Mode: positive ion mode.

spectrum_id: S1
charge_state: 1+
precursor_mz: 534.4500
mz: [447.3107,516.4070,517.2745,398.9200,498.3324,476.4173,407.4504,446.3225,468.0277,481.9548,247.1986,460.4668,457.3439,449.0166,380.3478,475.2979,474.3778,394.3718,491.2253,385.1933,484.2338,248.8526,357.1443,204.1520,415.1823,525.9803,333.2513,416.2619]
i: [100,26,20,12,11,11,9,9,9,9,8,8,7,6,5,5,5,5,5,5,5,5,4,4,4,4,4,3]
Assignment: Tentative composition C33H60NO4+. This scan alone may not settle the call. Some main peaks are unassigned, so the spectrum may be mixed. RT 15.4 min.

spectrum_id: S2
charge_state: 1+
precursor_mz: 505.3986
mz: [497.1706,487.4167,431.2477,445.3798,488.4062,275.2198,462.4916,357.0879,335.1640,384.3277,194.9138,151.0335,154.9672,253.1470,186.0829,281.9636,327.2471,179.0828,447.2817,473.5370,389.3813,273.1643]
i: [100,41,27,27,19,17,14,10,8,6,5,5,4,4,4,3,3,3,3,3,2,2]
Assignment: Tentative composition C30H53N2O4+. This scan alone may not settle the call. Some main peaks are unassigned, so the spectrum may be mixed. RT 15.5 min.

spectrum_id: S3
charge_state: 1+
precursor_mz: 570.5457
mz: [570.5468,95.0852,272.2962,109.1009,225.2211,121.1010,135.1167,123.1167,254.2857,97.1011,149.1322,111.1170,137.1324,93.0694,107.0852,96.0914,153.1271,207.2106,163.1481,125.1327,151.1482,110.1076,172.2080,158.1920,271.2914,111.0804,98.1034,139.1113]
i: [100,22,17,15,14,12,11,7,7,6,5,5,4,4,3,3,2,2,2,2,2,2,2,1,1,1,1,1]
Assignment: Fragments with one fitting formula: 163.1481 C12H19+, 153.1271 C10H17O+, 151.1482 C11H19+, 149.1322 C11H17+, 137.1324 C10H17+, 135.1167 C10H15+, 125.1327 C9H17+, 123.1167 C9H15+, 121.1010 C9H13+, 111.1170 C8H15+, 111.0804 C7H11O+, 109.1009 C8H13+, 107.0852 C8H11+, 97.1011 C7H13+, 95.0852 C7H11+, 93.0694 C7H9+. Formula: undetermined. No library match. RT 15.6 min.

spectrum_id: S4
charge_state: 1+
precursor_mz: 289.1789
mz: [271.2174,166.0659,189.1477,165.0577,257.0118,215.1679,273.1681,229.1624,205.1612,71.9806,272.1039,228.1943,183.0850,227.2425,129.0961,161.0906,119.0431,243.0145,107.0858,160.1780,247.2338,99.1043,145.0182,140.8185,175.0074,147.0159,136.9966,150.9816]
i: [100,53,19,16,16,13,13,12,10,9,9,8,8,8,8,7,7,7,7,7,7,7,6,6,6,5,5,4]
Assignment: Tentative composition C18H25O3+. Some main peaks are unassigned, so the spectrum may be mixed. RT 15.4 min.

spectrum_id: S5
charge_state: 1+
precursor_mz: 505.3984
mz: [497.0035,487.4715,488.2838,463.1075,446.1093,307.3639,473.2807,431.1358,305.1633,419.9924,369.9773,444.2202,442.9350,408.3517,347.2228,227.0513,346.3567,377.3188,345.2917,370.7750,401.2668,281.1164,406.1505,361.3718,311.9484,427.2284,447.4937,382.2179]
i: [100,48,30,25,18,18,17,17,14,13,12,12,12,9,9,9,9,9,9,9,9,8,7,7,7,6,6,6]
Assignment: Tentative composition C30H53N2O4+. This scan alone may not settle the call. Some main peaks are unassigned, so the spectrum may be mixed. RT 15.2 min.

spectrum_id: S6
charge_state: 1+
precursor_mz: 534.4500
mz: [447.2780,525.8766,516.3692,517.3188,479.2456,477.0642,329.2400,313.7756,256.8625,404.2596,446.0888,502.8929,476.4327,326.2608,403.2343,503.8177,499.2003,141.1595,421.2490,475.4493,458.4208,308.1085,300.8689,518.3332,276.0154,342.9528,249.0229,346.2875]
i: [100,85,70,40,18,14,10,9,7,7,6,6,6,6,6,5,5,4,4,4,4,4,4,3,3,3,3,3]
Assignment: Tentative composition C33H60NO4+. This scan alone may not settle the call. Some main peaks are unassigned, so the spectrum may be mixed. RT 15.5 min.

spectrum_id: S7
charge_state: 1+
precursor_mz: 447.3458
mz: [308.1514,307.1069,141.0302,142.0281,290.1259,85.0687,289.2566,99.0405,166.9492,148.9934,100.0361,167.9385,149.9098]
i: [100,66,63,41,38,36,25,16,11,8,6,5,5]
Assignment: Tentative composition C28H47O4+. This scan alone may not settle the call. Some main peaks are unassigned, so the spectrum may be mixed. RT 14.8 min.

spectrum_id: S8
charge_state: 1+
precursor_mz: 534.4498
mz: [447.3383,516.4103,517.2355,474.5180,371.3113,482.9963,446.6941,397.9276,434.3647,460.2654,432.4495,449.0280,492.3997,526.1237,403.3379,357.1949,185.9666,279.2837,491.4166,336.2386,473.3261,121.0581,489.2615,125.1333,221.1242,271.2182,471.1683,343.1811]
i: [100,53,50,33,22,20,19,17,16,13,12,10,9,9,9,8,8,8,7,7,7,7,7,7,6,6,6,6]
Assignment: Tentative composition C33H60NO4+. This scan alone may not settle the call. Some main peaks are unassigned, so the spectrum may be mixed. RT 15.1 min.

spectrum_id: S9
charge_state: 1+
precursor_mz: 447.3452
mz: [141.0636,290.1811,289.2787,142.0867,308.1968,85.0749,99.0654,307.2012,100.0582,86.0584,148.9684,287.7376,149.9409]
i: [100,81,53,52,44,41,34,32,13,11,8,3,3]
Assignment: Tentative composition C28H47O4+. This scan alone may not settle the call. Some main peaks are unassigned, so the spectrum may be mixed. RT 15.3 min.

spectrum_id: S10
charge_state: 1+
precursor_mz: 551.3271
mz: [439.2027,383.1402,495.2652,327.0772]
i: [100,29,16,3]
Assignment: [M+H]+ of C34H47O4P; best candidate, uncertain: bis(2,4-ditert-butylphenyl) phenyl phosphate, CC(C)(C)c1ccc(OP(=O)(Oc2ccccc2)Oc2ccc(C(C)(C)C)cc2C(C)(C)C)c(C(C)(C)C)c1. RT 15.1 min.
Peaks:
  m/z 383.1402 C22H24O4P+
  m/z 439.2027 C26H32O4P+
  m/z 495.2652 C30H40O4P+
Structure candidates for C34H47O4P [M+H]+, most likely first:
  bis(2,4-ditert-butylphenyl) phenyl phosphate, CC(C)(C)c1ccc(OP(=O)(Oc2ccccc2)Oc2ccc(C(C)(C)C)cc2C(C)(C)C)c(C(C)(C)C)c1: 0.55
  something else: 0.45

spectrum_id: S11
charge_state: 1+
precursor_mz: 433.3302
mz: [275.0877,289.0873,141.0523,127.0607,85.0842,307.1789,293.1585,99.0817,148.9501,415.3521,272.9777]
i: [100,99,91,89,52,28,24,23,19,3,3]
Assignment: Tentative composition C27H45O4+. This scan alone may not settle the call. Some main peaks are unassigned, so the spectrum may be mixed. RT 14.6 min.

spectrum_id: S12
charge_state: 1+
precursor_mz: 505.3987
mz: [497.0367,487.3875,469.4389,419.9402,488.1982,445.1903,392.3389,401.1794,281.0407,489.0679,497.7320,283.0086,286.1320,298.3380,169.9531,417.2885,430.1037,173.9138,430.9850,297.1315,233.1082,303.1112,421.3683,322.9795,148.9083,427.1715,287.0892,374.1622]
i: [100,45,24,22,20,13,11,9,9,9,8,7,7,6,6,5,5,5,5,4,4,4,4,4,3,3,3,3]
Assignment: Tentative composition C30H53N2O4+. This scan alone may not settle the call. Some main peaks are unassigned, so the spectrum may be mixed. RT 15.0 min.

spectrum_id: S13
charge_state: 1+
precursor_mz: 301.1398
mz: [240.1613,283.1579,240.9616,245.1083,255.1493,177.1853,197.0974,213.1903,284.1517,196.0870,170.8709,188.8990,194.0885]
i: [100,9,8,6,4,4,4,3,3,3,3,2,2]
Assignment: Composition C16H22NaO4+; not identified further. This ion alone may not settle the call. RT 14.8 min.

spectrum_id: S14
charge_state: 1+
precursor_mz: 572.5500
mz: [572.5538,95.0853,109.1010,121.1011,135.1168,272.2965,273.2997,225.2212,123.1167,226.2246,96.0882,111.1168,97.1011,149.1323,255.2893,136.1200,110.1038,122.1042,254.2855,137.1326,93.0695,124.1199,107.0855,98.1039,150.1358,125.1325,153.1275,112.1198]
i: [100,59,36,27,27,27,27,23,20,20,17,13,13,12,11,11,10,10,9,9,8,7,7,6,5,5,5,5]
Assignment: Fragments with one fitting formula: 153.1275 C10H17O+, 149.1323 C11H17+, 137.1326 C10H17+, 135.1168 C10H15+, 125.1325 C9H17+, 123.1167 C9H15+, 121.1011 C9H13+, 111.1168 C8H15+, 109.1010 C8H13+, 107.0855 C8H11+, 97.1011 C7H13+, 95.0853 C7H11+, 93.0695 C7H9+. Formula: undetermined. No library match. RT 15.5 min.

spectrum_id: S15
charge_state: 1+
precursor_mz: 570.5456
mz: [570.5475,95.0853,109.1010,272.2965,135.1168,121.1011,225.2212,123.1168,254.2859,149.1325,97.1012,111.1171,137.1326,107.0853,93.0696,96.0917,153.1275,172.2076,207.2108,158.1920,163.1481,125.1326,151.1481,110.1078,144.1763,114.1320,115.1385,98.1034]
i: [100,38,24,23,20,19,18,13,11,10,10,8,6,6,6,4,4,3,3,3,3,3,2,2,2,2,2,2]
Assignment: Fragments with one fitting formula: 163.1481 C12H19+, 153.1275 C10H17O+, 151.1481 C11H19+, 149.1325 C11H17+, 137.1326 C10H17+, 135.1168 C10H15+, 125.1326 C9H17+, 123.1168 C9H15+, 121.1011 C9H13+, 111.1171 C8H15+, 109.1010 C8H13+, 107.0853 C8H11+, 97.1012 C7H13+, 95.0853 C7H11+, 93.0696 C7H9+. Formula: undetermined. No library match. RT 15.4 min.

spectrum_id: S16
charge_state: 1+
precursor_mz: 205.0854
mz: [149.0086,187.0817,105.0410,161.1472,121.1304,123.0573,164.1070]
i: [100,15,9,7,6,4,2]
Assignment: Tentative composition C12H13O3+. This scan alone may not settle the call. Some main peaks are unassigned, so the spectrum may be mixed. RT 14.8 min.

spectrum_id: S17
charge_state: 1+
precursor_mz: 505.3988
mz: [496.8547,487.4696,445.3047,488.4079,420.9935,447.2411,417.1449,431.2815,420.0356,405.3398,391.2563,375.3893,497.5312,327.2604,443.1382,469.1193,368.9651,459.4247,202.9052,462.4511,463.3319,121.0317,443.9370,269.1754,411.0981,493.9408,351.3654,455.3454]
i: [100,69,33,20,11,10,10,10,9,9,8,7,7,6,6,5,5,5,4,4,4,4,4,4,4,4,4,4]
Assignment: Tentative composition C30H53N2O4+. This scan alone may not settle the call. Some main peaks are unassigned, so the spectrum may be mixed. RT 14.7 min.

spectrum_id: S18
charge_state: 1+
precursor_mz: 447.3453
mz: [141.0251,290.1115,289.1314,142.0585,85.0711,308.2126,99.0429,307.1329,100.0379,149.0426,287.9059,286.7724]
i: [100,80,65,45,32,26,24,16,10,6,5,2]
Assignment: Tentative composition C28H47O4+. This scan alone may not settle the call. Some main peaks are unassigned, so the spectrum may be mixed. RT 15.4 min.

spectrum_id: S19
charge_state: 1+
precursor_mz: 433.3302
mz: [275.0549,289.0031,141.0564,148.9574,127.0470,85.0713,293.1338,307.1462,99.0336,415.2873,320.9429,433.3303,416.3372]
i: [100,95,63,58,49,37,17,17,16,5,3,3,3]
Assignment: Tentative composition C27H45O4+. This scan alone may not settle the call. Some main peaks are unassigned, so the spectrum may be mixed. RT 15.0 min.

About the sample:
Source: Homo sapiens
Instrument: LTQ Velos ETD
Sample metadata: method: LC-MS/MS lipidomics, positive mode; material: cerebrospinal fluid; clinical group: undiagnosed disease patient or relative
Title: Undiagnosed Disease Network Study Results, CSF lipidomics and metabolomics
